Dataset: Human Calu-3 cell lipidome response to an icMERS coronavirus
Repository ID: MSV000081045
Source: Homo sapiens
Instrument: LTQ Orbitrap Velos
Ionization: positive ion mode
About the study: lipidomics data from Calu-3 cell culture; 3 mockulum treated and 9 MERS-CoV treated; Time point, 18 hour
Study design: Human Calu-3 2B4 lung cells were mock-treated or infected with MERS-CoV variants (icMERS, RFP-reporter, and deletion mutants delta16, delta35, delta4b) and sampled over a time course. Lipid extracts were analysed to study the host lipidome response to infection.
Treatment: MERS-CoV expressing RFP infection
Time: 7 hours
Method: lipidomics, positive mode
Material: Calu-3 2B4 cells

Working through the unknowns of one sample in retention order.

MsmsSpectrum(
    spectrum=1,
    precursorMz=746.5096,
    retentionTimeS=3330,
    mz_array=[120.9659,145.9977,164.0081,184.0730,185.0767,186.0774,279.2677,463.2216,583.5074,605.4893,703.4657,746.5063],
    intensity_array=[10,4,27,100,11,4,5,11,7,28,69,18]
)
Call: Best ion formula, uncertain: C41H74NNaO7P+. Likely class: Glycerophospholipids.
Assigned peaks: m/z 145.9977 C2H6NNaO3P+ | m/z 164.0081 C2H8NNaO4P+ | m/z 279.2677 C19H35O+ | m/z 463.2216 C23H37NaO6P+ | m/z 605.4893 C39H66NaO3+ | m/z 703.4657 C39H69NaO7P+ | m/z 746.5063 C41H74NNaO7P+ precursor

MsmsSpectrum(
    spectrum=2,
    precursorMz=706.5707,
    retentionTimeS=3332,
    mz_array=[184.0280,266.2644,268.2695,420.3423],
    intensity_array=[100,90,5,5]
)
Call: Best ion formula, uncertain: C39H81NO7P+. This scan alone may not settle the call.
Assigned peaks: m/z 184.0280 C8H9O3P+•

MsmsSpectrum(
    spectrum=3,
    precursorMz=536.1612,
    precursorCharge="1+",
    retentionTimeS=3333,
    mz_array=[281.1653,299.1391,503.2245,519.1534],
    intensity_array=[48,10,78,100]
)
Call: Likely siloxane background ion. This scan alone may not settle the call.

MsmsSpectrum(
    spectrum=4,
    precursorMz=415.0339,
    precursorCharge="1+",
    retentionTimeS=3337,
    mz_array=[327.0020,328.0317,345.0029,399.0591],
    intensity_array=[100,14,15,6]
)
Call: Likely inorganic or metal-containing ion. This scan alone may not settle the call.

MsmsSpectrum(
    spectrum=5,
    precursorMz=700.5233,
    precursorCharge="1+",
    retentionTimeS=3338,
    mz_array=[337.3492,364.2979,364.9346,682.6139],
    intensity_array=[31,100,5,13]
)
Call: Best ion formula, uncertain: C39H75NO7P+.

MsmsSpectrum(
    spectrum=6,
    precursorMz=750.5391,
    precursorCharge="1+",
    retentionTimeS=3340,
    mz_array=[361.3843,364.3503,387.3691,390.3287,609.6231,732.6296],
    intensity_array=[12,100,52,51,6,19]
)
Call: Ion formula C43H77NO7P+; adduct and structure open. This scan alone may not settle the call. Much of the strong signal is not assigned to this ion.

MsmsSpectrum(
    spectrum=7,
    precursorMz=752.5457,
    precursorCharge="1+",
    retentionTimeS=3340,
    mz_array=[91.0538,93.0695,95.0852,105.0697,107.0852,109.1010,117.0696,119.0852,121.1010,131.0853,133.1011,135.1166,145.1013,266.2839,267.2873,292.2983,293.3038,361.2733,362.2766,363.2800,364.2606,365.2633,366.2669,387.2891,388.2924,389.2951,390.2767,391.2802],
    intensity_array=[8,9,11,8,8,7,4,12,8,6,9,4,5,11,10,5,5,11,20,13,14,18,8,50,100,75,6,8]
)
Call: Low-mass fragments fit 145.1013 C11H13+, 133.1011 C10H13+, 131.0853 C10H11+, 121.1010 C9H13+, 119.0852 C9H11+, 109.1010 C8H13+, 107.0852 C8H11+, 105.0697 C8H9+, 95.0852 C7H11+, 93.0695 C7H9+, 91.0538 C7H7+.

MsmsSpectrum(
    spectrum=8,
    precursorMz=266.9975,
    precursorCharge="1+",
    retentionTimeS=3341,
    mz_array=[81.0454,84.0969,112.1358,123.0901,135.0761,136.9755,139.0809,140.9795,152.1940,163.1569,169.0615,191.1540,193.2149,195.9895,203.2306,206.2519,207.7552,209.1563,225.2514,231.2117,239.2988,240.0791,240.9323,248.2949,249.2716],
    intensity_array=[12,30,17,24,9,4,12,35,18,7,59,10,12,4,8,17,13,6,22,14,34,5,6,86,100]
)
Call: Likely inorganic or metal-containing ion. This scan alone may not settle the call.

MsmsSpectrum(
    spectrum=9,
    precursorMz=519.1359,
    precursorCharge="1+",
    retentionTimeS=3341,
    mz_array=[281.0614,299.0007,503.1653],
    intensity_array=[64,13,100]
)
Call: Likely siloxane background ion. This scan alone may not settle the call.

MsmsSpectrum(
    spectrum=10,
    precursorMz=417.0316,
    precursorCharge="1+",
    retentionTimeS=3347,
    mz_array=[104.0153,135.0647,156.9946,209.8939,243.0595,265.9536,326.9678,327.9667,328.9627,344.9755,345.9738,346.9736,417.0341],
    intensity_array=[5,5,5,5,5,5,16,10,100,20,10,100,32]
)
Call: Likely inorganic or metal-containing ion.

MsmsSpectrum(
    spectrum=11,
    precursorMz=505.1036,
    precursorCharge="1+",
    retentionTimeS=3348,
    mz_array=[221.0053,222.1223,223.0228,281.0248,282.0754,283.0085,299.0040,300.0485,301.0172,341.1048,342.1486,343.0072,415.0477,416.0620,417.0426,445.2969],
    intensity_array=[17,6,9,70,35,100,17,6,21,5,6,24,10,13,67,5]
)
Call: Likely siloxane background ion. This scan alone may not settle the call.

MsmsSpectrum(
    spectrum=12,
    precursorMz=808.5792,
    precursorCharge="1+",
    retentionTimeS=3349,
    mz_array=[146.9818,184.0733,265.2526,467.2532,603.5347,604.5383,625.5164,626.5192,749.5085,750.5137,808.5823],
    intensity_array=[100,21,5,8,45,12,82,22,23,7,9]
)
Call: Ion formula C44H84NNaO8P+; adduct and structure open. Likely class: Glycerophospholipids.
Assigned peaks: m/z 146.9818 C2H5NaO4P+ | m/z 265.2526 C18H33O+ | m/z 467.2532 C23H41NaO6P+ | m/z 603.5347 C39H71O4+ | m/z 749.5085 C41H75NaO8P+ | m/z 808.5823 C44H84NNaO8P+ precursor

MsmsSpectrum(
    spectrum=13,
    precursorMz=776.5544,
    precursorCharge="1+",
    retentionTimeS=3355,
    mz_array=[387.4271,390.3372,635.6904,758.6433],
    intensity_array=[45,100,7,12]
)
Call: Best ion formula, uncertain: C45H79NO7P+.
Assigned peaks: m/z 390.3372 C25H44NO2+

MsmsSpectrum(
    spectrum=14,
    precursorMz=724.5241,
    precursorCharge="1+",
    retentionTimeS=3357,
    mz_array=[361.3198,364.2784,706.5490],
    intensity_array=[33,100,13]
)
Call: Best ion formula, uncertain: C41H75NO7P+. This scan alone may not settle the call.

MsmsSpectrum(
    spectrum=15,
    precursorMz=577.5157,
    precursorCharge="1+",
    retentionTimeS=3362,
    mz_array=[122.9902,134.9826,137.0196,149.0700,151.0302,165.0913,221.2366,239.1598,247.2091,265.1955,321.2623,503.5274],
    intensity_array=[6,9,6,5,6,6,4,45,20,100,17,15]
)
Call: Best ion formula, uncertain: C37H69O4+. This scan alone may not settle the call.
Assigned peaks: m/z 165.0913 C10H13O2+ | m/z 265.1955 C20H25+

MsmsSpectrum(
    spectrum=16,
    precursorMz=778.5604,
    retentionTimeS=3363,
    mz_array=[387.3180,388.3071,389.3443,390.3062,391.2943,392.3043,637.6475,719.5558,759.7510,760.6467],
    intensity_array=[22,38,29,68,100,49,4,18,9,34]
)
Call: Best ion formula, uncertain: C45H79NO7P+. What was isolated is the M+2 isotope of that ion.

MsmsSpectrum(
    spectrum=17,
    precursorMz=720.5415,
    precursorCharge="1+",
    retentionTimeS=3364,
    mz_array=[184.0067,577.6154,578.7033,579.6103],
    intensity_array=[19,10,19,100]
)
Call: Best ion formula, uncertain: C39H77NO8P+. What was isolated is the M+2 isotope of that ion.

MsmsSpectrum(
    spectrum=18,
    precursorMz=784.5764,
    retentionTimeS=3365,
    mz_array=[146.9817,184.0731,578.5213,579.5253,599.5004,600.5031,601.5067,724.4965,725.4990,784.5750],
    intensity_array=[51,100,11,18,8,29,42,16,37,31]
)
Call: Best ion formula, uncertain: C42H84NNaO8P+.
Assigned peaks: m/z 146.9817 C2H5NaO4P+ | m/z 784.5750 C42H84NNaO8P+ precursor

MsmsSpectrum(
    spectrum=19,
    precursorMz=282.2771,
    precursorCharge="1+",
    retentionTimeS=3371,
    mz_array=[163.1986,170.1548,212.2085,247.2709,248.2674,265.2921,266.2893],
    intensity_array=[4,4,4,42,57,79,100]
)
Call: Ion formula C18H36NO+; adduct and structure open. This scan alone may not settle the call. Much of the strong signal is not assigned to this ion.
